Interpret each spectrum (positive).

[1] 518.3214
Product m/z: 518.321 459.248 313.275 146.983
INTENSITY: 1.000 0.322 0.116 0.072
label: [C24H50NNaO7P+ precursor] [C21H41NaO7P+ loss of C3H9N] [C19H37O3+] -
A weak lead: LPC 16:0, C24H50NO7P, [M+Na]+. Confidence 0.63. Retention time: 1.6 min.

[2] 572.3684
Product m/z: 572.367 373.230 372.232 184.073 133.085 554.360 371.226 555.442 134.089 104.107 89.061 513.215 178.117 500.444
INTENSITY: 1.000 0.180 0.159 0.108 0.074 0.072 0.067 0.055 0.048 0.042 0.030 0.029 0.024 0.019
label: [C30H55NO7P+ precursor] - [C19H35NO4P+] [C5H15NO4P+] - [C30H53NO6P+ loss of H2O] - - - [C5H14NO+] - - - -
Likely formula C30H54NO7P ([M+H]+, ion C30H55NO7P+). This scan alone may not settle the call. Confidence 0.78. Retention time: 2.0 min.

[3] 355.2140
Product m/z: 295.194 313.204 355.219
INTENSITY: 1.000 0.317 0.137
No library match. Formula: undetermined. Precursor loses C2H2O to 313.204, C2H4O2 to 295.194. Retention time: 2.3 min.

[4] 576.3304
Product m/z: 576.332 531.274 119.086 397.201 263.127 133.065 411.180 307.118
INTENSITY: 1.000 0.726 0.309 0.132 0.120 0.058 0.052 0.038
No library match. Ranked ion formulas (unconfirmed): C28H51NO9P+ (score 0.18, explains 97%); C35H46NO6+ (score 0.16, explains 97%). Precursor loses C2H7N to 531.274. Fragments with one fitting formula: 119.086 C9H11+. Retention time: 2.2 min.

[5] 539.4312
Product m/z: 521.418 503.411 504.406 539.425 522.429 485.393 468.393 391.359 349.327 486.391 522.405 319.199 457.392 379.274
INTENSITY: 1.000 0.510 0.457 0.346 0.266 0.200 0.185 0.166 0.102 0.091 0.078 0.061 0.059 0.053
label: [C32H57O5+ loss of H2O] [C32H55O4+ loss of 2 H2O] - [C32H59O6+ precursor] - - - [C26H47O2+] - - - - [C27H53O5+ loss of C5H6O] -
Tentative composition C32H59O6+. Confidence 0.77. Retention time: 1.6 min.
Ranked candidates for C32H58O6 [M+H]+: 13,20-dioxodotriacontanedioic acid, O=C(O)CCCCCCCCCCCC(=O)CCCCCCC(=O)CCCCCCCCCCCC(=O)O (10%); not listed (90%)

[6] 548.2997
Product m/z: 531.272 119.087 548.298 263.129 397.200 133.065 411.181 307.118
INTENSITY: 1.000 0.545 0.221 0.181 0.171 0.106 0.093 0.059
label: [C33H39O6+ loss of NH3] [C9H11+] [C33H42NO6+ precursor] [C15H19O4+] [C24H29O5+] [C9H9O+] [C24H27O6+] [C16H19O6+]
Likely formula C33H38O6 ([M+NH4]+, ion C33H42NO6+). Confidence 0.90. Retention time: 2.3 min.

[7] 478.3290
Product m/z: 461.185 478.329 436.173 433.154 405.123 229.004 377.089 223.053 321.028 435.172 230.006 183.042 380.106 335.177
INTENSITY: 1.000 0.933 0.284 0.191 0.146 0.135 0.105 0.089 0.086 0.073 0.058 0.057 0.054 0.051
Ion formula C24H49NO6P+; adduct and structure open. Another ion of the same compound would help confirm this. Much of the strong signal is not assigned to this ion. Retention time: 1.8 min.

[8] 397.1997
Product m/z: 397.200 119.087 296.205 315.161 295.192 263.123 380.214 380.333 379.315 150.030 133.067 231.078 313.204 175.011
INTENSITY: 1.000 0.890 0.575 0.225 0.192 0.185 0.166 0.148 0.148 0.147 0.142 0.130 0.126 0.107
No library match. Formula: undetermined. Fragments with one fitting formula: 119.087 C9H11+. Retention time: 2.2 min.

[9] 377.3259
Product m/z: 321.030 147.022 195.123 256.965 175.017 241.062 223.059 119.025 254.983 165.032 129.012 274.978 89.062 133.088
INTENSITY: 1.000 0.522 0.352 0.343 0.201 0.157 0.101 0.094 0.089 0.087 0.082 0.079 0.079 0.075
Tentative composition C21H45O5+. Retention time: 2.2 min.

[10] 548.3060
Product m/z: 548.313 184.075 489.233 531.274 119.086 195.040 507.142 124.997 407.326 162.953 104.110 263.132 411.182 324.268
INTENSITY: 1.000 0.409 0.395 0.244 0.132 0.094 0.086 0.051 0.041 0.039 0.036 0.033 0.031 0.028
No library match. Formula: undetermined. Precursor loses C3H9N to 489.233. Fragments with one fitting formula: 119.086 C9H11+. Retention time: 2.0 min.

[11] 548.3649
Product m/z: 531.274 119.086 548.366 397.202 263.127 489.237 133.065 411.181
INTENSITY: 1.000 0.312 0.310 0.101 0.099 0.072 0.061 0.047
Ion formula C28H55NO7P+; adduct and structure open. Retention time: 2.1 min.

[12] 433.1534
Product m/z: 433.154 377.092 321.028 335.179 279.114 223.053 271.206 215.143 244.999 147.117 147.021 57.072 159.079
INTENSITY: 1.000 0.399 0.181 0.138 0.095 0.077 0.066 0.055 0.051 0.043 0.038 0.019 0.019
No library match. Formula: undetermined. Precursor loses C4H8 to 377.092, H3PO4 to 335.179. Fragments with one fitting formula: 147.117 C11H15+. Retention time: 2.2 min.

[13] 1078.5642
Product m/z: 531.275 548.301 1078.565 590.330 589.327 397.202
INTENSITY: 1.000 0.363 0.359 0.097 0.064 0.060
Tentative composition C66H80NO12+. Another ion of the same compound would help confirm this. Much of the strong signal is not assigned to this ion. Retention time: 2.3 min.

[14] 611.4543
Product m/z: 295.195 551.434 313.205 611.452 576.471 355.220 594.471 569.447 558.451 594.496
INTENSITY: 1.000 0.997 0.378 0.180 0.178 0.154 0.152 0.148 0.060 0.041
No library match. Formula: undetermined. Precursor loses C2H2O to 569.447, C2H4O2 to 551.434. Retention time: 2.3 min.

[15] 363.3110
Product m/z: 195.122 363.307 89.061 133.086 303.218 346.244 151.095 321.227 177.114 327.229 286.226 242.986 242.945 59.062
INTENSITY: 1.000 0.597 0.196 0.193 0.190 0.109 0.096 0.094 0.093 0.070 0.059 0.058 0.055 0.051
label: [C8H19O5+] [C20H43O5+ precursor] - - - - - - - - - - - -
Tentatively 3,6,9,12-Tetraoxatetracosan-1-ol, CCCCCCCCCCCCOCCOCCOCCOCCO or a related isomer (C20H42O5, [M+H]+). Likely class: Organooxygen compounds. This scan alone may not settle the call. Confidence 0.61. Retention time: 1.9 min.
Ranked candidates for C20H42O5 [M+H]+: 3,6,9,12-Tetraoxatetracosan-1-ol, CCCCCCCCCCCCOCCOCCOCCOCCO (34%); 2-[2-[2-[2-(2-methylundecoxy)ethoxy]ethoxy]ethoxy]ethanol, CCCCCCCCCC(C)COCCOCCOCCOCCO (4%); 2-[2-[2-[2-(3-methylundecoxy)ethoxy]ethoxy]ethoxy]ethanol, CCCCCCCCC(C)CCOCCOCCOCCOCCO (4%); not listed (58%)

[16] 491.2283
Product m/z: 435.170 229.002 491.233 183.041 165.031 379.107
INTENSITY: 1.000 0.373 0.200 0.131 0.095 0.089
label: [C19H33O7P2+ loss of C4H8] [C5H11O6P2+] [C23H41O7P2+ precursor] - [C5H10O4P+] [C15H25O7P2+]
Tentative composition C23H41O7P2+. Confidence 0.59. Retention time: 1.9 min.

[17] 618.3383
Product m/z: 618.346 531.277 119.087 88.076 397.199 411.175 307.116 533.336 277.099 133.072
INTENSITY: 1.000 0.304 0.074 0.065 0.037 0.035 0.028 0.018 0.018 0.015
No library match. Formula: undetermined. Fragments with one fitting formula: 119.087 C9H11+, 88.076 C4H10NO+. Retention time: 2.2 min.

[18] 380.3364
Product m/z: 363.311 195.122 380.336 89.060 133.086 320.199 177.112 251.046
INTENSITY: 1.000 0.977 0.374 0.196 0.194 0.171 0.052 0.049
label: [C20H43O5+ loss of NH3] [C8H19O5+] [C20H46NO5+ precursor] - - - - -
Likely 3,6,9,12-Tetraoxatetracosan-1-ol, CCCCCCCCCCCCOCCOCCOCCOCCO or a close isomer (C20H42O5, [M+NH4]+). Confidence 0.78. Retention time: 1.9 min.
Ranked candidates for C20H42O5 [M+NH4]+: 3,6,9,12-Tetraoxatetracosan-1-ol, CCCCCCCCCCCCOCCOCCOCCOCCO (78%); 2-[2-[2-[2-(3-methylundecoxy)ethoxy]ethoxy]ethoxy]ethanol, CCCCCCCCC(C)CCOCCOCCOCCOCCO (4%); not listed (18%)

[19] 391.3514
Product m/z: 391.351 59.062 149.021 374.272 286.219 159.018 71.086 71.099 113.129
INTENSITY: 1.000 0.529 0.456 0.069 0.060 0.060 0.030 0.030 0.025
Tentative composition C21H47N2O4+. Another ion of the same compound would help confirm this. Retention time: 2.3 min.

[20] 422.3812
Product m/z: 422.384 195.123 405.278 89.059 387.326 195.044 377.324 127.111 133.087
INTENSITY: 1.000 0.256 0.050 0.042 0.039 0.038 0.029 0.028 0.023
label: [C23H52NO5+ precursor] [C8H19O5+] - - - - [C21H45O5+ loss of C2H7N] [C8H15O+] -
Tentatively 2-[2-[2-(2-pentadecoxyethoxy)ethoxy]ethoxy]ethanol, CCCCCCCCCCCCCCCOCCOCCOCCOCCO or a related isomer (C23H48O5, [M+NH4]+). This scan alone may not settle the call. Confidence 0.62. Retention time: 2.3 min.
Ranked candidates for C23H48O5 [M+NH4]+: 2-[2-[2-(2-pentadecoxyethoxy)ethoxy]ethoxy]ethanol, CCCCCCCCCCCCCCCOCCOCCOCCOCCO (62%); not listed (38%)

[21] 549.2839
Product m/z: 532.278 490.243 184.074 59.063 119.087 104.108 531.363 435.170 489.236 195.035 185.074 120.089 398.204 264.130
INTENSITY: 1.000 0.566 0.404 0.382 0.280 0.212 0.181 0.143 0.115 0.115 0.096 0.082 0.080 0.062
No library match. Formula: undetermined. Fragments with one fitting formula: 119.087 C9H11+, 104.108 C5H14NO+. Commonly read as 104.108 (choline), though other structures fit. Retention time: 2.1 min.

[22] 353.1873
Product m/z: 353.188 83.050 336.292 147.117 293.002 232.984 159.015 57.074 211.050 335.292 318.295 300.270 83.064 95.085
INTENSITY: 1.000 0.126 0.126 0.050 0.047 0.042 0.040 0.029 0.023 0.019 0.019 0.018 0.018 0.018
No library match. Formula: undetermined. Fragments with one fitting formula: 147.117 C11H15+, 83.050 C5H7O+. Retention time: 2.2 min.

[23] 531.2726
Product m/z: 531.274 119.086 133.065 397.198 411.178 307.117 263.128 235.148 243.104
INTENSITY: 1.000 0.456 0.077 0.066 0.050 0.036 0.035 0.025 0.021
label: [C33H39O6+ precursor] [C9H11+] [C9H9O+] - [C24H27O6+] [C16H19O6+] [C15H19O4+] [C18H19+] -
Tentative composition C33H39O6+. Another ion of the same compound would help confirm this. Confidence 0.68. Retention time: 2.2 min.

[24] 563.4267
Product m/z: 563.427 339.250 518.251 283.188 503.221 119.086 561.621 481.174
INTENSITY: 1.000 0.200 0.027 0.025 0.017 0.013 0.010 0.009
label: [C32H60NaO6+ precursor] [C18H36NaO4+] - [C14H28NaO4+] - [C9H11+] - -
Tentative composition C32H60NaO6+. Another ion of the same compound would help confirm this. Confidence 0.82. Retention time: 2.0 min.

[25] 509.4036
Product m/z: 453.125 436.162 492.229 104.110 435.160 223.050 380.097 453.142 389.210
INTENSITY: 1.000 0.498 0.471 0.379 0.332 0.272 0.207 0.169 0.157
Ion formula C27H57O8+; adduct and structure open. Another ion of the same compound would help confirm this. Retention time: 2.1 min.

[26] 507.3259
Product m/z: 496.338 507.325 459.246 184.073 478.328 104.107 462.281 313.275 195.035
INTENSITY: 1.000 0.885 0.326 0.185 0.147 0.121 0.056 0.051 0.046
Tentative composition C27H48NaO7+. Another ion of the same compound would help confirm this. Much of the strong signal is not assigned to this ion. Retention time: 1.7 min.

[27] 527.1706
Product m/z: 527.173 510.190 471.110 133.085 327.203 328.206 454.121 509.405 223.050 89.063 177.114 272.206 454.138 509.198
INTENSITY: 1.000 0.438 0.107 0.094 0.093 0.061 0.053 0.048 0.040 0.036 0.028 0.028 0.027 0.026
Tentative composition C23H38KO7P2+. Another ion of the same compound would help confirm this. Retention time: 2.2 min.

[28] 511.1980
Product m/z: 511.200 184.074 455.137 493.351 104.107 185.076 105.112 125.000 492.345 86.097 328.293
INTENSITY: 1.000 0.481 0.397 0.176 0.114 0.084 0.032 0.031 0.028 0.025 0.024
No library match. Formula: undetermined. Precursor loses C4H8 to 455.137. Fragments with one fitting formula: 104.107 C5H14NO+, 86.097 C5H12N+. Commonly read as 104.107 (choline), though other structures fit. Retention time: 2.2 min.

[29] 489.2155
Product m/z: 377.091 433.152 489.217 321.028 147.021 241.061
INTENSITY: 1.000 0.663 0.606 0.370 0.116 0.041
label: [C15H23O7P2+] [C19H31O7P2+ loss of C4H8] [C23H39O7P2+ precursor] [C11H15O7P2+] [C5H8O3P+] [C11H14O4P+]
Tentative composition C23H39O7P2+. Another ion of the same compound would help confirm this. Confidence 0.80. Retention time: 2.2 min.

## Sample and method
Source: Homo sapiens
Study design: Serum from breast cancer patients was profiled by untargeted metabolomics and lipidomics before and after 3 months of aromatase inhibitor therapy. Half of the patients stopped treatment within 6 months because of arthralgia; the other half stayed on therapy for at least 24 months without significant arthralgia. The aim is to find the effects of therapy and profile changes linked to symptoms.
Sample: time: 3 months; method: positive mode; clinical group: stopped therapy within 6 months due to arthralgia; treatment: aromatase inhibitor therapy; material: serum
Data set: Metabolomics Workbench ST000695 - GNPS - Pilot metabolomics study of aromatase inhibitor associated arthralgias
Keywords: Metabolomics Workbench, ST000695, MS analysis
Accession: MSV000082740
